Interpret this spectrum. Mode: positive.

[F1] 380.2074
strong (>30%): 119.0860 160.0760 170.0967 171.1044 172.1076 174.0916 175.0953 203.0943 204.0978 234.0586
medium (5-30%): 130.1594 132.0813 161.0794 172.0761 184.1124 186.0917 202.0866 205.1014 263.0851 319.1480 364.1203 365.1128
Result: Ion formula probably C20H30NO6+. (p = 0.54). Observed at 25.7 min.
Peak formulas, by exact mass: 119.0860 = C9H11+; 130.1594 = C8H20N+; 132.0813 = C9H10N+; 160.0760 = C10H10NO+; 172.0761 = C11H10NO+; 184.1124 = C13H14N+ (C7H16O6 lost); 186.0917 = C12H12NO+ (C8H18O5 lost); 202.0866 = C12H12NO2+ (C8H18O4 lost); 203.0943 = C12H13NO2+•

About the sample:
Source given for the study: environmental samples
Run details: method: amino acid targeted analysis; material: fracking fluid
Study: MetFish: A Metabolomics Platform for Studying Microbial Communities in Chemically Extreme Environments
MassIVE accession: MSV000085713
